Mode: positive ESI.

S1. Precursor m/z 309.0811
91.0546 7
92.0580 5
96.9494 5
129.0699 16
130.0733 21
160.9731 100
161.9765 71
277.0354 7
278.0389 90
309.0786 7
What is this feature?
Precursor loses CH5N to 278.0389. By mass alone: 129.0699 C10H9+, 91.0546 C7H7+. Retention 373 s.

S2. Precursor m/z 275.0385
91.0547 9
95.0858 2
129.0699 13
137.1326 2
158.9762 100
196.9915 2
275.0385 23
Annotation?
Tentative composition C16H13Cl2+. Estimated probability 0.80. Retention 373 s.
Annotated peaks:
  91.0547 C7H7+
  129.0699 C10H9+
  158.9762 C7H5Cl2+
  275.0385 C16H13Cl2+ precursor

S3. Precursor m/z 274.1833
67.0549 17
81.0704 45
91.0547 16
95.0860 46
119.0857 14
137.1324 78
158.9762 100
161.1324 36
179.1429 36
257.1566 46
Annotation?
The ion is C14H28NO2S+. Estimated probability 0.96. Retention 373 s.
Annotated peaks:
  67.0549 C5H7+
  81.0704 C6H9+
  91.0547 C7H7+
  95.0860 C7H11+
  119.0857 C9H11+
  137.1324 C10H17+
  161.1324 C12H17+
  179.1429 C12H19O+

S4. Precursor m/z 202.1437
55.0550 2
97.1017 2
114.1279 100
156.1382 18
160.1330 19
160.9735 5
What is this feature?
Likely N-Acetylaminooctanoic acid, CCCCCCC(NC(C)=O)C(=O)O (C10H19NO3, [M+H]+). Class: Carboxylic acids and derivatives. Estimated probability 0.73. Retention 374 s.
Annotated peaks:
  114.1279 C7H16N+
  156.1382 C9H18NO+
  160.1330 C8H18NO2+
Ranked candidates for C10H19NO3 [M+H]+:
  0.73 N-Acetylaminooctanoic acid, CCCCCCC(NC(C)=O)C(=O)O
  0.27 other

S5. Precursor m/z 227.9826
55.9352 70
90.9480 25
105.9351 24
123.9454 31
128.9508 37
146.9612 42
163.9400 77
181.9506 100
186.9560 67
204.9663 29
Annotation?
Likely inorganic or metal-containing ion. Estimated probability 0.80. Retention 374 s.

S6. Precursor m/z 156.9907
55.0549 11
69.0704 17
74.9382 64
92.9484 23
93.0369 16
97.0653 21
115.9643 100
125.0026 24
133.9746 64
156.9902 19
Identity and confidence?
Likely inorganic or metal-containing ion. Estimated probability 0.80. Retention 374 s.

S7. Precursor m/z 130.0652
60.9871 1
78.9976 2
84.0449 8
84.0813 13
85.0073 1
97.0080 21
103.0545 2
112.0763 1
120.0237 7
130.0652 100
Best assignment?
The ion is C9H8N+. Retention 376 s.

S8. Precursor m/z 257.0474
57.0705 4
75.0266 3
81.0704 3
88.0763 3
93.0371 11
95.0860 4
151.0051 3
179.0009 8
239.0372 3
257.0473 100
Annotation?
Precursor loses H2O to 239.0372, C6H6 to 179.0009. By mass alone: 95.0860 C7H11+, 81.0704 C6H9+, 57.0705 C4H9+. Retention 378 s.

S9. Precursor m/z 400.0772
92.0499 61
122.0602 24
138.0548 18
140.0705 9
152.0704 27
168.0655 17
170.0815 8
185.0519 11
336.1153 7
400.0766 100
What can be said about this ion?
Likely COc1ccnc(CS(=O)(=O)c2nc3ccc(OC(F)F)cc3[nH]2)c1OC (C16H15F2N3O5S, [M+H]+). Estimated probability 0.81. Retention 379 s.
Annotated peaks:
  122.0602 C7H8NO+
  138.0548 C7H8NO2+ (piece *c1nccc(OC)c1OC)
  140.0705 C7H10NO2+ (piece *c1nccc(OC)c1OC)
  152.0704 C8H10NO2+ (piece *Cc1nccc(OC)c1OC)
  336.1153 C16H16F2N3O3+
  400.0766 C16H16F2N3O5S+ precursor
Ranked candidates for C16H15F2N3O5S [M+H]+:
  0.81 COc1ccnc(CS(=O)(=O)c2nc3ccc(OC(F)F)cc3[nH]2)c1OC
  0.19 other

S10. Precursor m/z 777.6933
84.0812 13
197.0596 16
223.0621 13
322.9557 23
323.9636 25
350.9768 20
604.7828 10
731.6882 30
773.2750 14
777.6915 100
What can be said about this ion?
By mass alone: 84.0812 C5H10N+. Possible markers: 84.0812 (lysine or pipecolate immonium). Retention 379 s.

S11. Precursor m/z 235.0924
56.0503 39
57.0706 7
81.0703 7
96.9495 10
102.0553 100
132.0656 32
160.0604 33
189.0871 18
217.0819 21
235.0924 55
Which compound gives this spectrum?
[M+H]+ of C8H14N2O6; a weak lead is Ethylenediaminetriacetic acid, O=C(O)CNCCN(CC(=O)O)CC(=O)O or something close to it. Class: Carboxylic acids and derivatives. Estimated probability 0.51. Retention 379 s.
Annotated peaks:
  56.0503 C3H6N+
  57.0706 C4H9+
  81.0703 C6H9+
  102.0553 C4H8NO2+
  132.0656 C5H10NO3+
  160.0604 C6H10NO4+
  189.0871 C7H13N2O4+
  217.0819 C8H13N2O5+
  235.0924 C8H15N2O6+ precursor
Ranked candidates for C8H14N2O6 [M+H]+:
  0.41 Ethylenediaminetriacetic acid, O=C(O)CNCCN(CC(=O)O)CC(=O)O
  0.59 other

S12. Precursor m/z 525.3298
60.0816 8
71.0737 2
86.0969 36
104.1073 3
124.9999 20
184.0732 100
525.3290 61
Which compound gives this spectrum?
Likely the lipid PC 16:1 (C24H46NO8P, [M+NH4]+). Estimated probability 0.80. Retention 379 s.
Annotated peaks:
  60.0816 C3H10N+
  86.0969 C5H12N+
  124.9999 C2H6O4P+
  184.0732 C5H15NO4P+
  525.3290 C24H50N2O8P+ precursor

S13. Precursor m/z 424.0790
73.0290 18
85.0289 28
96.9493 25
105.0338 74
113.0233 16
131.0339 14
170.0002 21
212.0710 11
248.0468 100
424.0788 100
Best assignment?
Formula candidates: C18H19NO9P+ (75% of fragment height); C19H19ClNO8+ (75% of fragment height); C20H19KNO7+ (75% of fragment height). If C18H19NO9P+: main product ions: 212.0710 C13H10NO2+, 170.0002 C6H5NO3P+, 131.0339 C5H7O4+, 113.0233 C5H5O3+, 105.0338 C7H5O+, 85.0289 C4H5O2+, 73.0290 C3H5O2+. Retention 380 s.

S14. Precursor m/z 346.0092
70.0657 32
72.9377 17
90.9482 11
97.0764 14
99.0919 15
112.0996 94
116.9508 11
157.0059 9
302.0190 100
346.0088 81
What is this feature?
Likely iron adduct ion: FeC10H14N2O8+. Estimated probability 0.67. Retention 381 s.

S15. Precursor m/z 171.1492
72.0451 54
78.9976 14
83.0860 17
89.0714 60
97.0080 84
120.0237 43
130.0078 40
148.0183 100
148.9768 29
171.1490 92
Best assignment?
Likely formula C9H18N2O ([M+H]+, ion C9H19N2O+). Some main peaks are unassigned, so the spectrum may be mixed. Retention 381 s.

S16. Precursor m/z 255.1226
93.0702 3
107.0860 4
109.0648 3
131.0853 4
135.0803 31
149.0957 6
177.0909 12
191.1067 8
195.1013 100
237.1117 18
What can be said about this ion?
[M+H]+ of C13H18O5; a weak lead is 3,4-dimethyl-5-carboxyethyl-2-furanbutanoic acid, Cc1c(CCCC(=O)O)oc(CCC(=O)O)c1C or something close to it. Estimated probability 0.51. Retention 381 s.
Annotated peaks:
  135.0803 C9H11O+
  149.0957 C10H13O+
  177.0909 C11H13O2+
  191.1067 C12H15O2+
  195.1013 C11H15O3+
Ranked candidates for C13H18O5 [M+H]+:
  0.33 3,4-dimethyl-5-carboxyethyl-2-furanbutanoic acid, Cc1c(CCCC(=O)O)oc(CCC(=O)O)c1C
  0.19 4-methyl-5-carboxyethyl-2-furanpentanoic acid, Cc1cc(CCCCC(=O)O)oc1CCC(=O)O
  0.48 other

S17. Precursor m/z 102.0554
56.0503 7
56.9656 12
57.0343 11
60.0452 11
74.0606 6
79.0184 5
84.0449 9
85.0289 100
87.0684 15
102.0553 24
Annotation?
Likely formula C4H7NO2 ([M+H]+, ion C4H8NO2+). Estimated probability 0.75. Retention 382 s.
Annotated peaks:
  56.0503 C3H6N+
  57.0343 C3H5O+
  60.0452 C2H6NO+
  74.0606 C3H8NO+
  84.0449 C4H6NO+
  85.0289 C4H5O2+
  102.0553 C4H8NO2+ precursor
Ranked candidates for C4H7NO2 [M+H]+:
  0.27 Acetoacetamide, CC(=O)CC(N)=O
  0.73 other

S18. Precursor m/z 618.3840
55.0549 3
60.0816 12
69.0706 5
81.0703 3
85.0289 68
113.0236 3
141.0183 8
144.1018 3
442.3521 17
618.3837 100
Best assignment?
Likely formula C31H55NO11 ([M+H]+, ion C31H56NO11+). Class: Fatty Acyls. Estimated probability 0.84. Retention 382 s.
Annotated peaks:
  55.0549 C4H7+
  60.0816 C3H10N+
  69.0706 C5H9+
  81.0703 C6H9+
  85.0289 C4H5O2+
  113.0236 C5H5O3+
  141.0183 C6H5O4+
  144.1018 C7H14NO2+
  618.3837 C31H56NO11+ precursor

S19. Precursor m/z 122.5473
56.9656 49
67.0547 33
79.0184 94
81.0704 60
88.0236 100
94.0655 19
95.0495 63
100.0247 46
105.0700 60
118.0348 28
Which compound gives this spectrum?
No confident match or formula. Retention 382 s.

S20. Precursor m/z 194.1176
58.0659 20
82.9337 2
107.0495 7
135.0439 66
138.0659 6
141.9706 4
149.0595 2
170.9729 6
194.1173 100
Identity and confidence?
[M]+ of C11H16NO2; a weak lead is (4-carboxyphenyl)methyl-trimethylazanium, C[N+](C)(C)Cc1ccc(C(=O)O)cc1 or something close to it. Estimated probability 0.52. Retention 383 s.
Annotated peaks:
  58.0659 C3H8N+
  107.0495 C7H7O+
  135.0439 C8H7O2+
  194.1173 C11H16NO2+ precursor
Ranked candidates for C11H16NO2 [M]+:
  0.34 (4-carboxyphenyl)methyl-trimethylazanium, C[N+](C)(C)Cc1ccc(C(=O)O)cc1
  0.06 (3-carboxyphenyl)methyl-trimethylazanium, C[N+](C)(C)Cc1cccc(C(=O)O)c1
  0.60 other

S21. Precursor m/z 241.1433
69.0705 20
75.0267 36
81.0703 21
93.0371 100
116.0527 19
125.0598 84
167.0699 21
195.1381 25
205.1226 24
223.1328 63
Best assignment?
Likely formula C13H20O4 ([M+H]+, ion C13H21O4+). Estimated probability 0.87. Retention 383 s.
Annotated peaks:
  69.0705 C5H9+
  81.0703 C6H9+
  125.0598 C7H9O2+
  167.0699 C9H11O3+
  195.1381 C12H19O2+
  205.1226 C13H17O2+
  223.1328 C13H19O3+

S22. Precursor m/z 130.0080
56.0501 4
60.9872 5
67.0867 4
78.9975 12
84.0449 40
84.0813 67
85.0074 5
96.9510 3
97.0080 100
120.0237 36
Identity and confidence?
Likely aluminium adduct ion: AlC3H5NO3+. Estimated probability 0.52. Retention 384 s.

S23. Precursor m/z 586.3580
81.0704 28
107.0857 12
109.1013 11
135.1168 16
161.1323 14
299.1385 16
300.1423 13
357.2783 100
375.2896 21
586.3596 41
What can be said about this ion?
The ion is C30H52NO10+. Class: Steroids and steroid derivatives. Estimated probability 0.99. Retention 384 s.
Annotated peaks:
  81.0704 C6H9+
  107.0857 C8H11+
  109.1013 C8H13+
  135.1168 C10H15+
  161.1323 C12H17+
  375.2896 C24H39O3+
  586.3596 C30H52NO10+ precursor

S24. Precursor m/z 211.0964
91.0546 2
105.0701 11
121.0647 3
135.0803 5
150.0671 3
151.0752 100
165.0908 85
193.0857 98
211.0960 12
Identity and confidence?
[M+H]+ of C11H14O4; a weak lead is 3-(3,5-dimethoxyphenyl)propanoic acid, COc1cc(CCC(=O)O)cc(OC)c1 or something close to it. Class: Phenylpropanoic acids. Estimated probability 0.51. Retention 385 s.
Annotated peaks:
  105.0701 C8H9+
  135.0803 C9H11O+
  151.0752 C9H11O2+
  165.0908 C10H13O2+
  193.0857 C11H13O3+
  211.0960 C11H15O4+ precursor
Ranked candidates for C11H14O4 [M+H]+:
  0.38 3-(3,5-dimethoxyphenyl)propanoic acid, COc1cc(CCC(=O)O)cc(OC)c1
  0.62 other

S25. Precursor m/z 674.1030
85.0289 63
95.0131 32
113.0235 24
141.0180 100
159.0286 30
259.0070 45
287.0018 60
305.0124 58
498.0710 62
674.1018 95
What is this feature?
By mass alone: 113.0235 C5H5O3+, 95.0131 C5H3O2+, 85.0289 C4H5O2+. Retention 385 s.

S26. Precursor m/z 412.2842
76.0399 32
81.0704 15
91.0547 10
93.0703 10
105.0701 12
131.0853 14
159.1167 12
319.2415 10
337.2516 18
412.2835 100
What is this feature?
Likely formula C26H41NO5 ([M+H-2H2O]+, ion C26H38NO3+). Class: Steroids and steroid derivatives. Estimated probability 0.90. Retention 385 s.
Annotated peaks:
  76.0399 C2H6NO2+
  81.0704 C6H9+
  91.0547 C7H7+
  93.0703 C7H9+
  105.0701 C8H9+
  131.0853 C10H11+
  159.1167 C12H15+
  412.2835 C26H38NO3+ precursor

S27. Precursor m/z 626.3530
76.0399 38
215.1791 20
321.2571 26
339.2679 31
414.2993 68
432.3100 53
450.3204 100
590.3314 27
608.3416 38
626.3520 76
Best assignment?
[M+H]+ of C32H51NO11; a weak lead is Glycochenodeoxycholic acid 3-glucuronide, CC(CCC(=O)NCC(=O)O)C1CCC2C3C(O)CC4CC(OC5OC(C(=O)O)C(O)C(O)C5O)CCC4(C)C3CCC12C or something close to it. Class: Steroids and steroid derivatives. Estimated probability 0.52. Retention 385 s.
Annotated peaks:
  76.0399 C2H6NO2+
  215.1791 C16H23+
  626.3520 C32H52NO11+ precursor
Ranked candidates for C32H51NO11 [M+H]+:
  0.30 Glycochenodeoxycholic acid 3-glucuronide, CC(CCC(=O)NCC(=O)O)C1CCC2C3C(O)CC4CC(OC5OC(C(=O)O)C(O)C(O)C5O)CCC4(C)C3CCC12C
  0.04 CC(CCC(=O)NCC(=O)O)C1CCC2C3CCC4CC(OC5OC(C(=O)O)C(O)C(O)C5O)CCC4(C)C3CC(O)C12C (in silico)
  0.66 other

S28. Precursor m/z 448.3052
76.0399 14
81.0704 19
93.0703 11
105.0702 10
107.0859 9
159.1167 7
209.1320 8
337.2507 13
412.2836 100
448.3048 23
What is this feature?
The ion is C26H42NO5+. Retention 386 s.

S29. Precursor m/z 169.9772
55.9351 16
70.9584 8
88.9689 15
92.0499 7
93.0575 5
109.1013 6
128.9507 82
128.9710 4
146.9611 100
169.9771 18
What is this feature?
Likely inorganic or metal-containing ion. Estimated probability 0.80. Retention 387 s.

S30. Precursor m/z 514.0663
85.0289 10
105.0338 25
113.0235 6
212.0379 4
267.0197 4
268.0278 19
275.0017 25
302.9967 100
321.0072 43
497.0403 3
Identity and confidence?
By mass alone: 113.0235 C5H5O3+, 85.0289 C4H5O2+. Retention 388 s.

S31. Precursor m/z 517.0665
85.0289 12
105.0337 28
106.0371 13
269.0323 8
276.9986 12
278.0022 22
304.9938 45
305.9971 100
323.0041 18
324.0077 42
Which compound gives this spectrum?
By mass alone: 85.0289 C4H5O2+. Retention 388 s.

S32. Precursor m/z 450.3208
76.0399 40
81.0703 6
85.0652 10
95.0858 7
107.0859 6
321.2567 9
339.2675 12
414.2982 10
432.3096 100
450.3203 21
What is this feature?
The ion is C26H44NO5+. May be an in-source fragment. Retention 389 s.

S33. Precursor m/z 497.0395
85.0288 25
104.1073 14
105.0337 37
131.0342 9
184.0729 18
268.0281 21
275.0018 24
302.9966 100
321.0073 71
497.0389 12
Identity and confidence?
By mass alone: 131.0342 C5H7O4+, 104.1073 C5H14NO+, 85.0288 C4H5O2+. Retention 389 s.

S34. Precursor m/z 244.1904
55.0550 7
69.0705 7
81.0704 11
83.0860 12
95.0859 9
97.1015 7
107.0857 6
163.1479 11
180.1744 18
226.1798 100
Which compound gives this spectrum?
The ion is C13H26NO3+. Retention 390 s.

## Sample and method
Sample origin: Homo sapiens
Mass spectrometer: Q Exactive Plus
Study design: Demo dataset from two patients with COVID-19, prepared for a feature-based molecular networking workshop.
Clinical group: COVID-19
Dataset: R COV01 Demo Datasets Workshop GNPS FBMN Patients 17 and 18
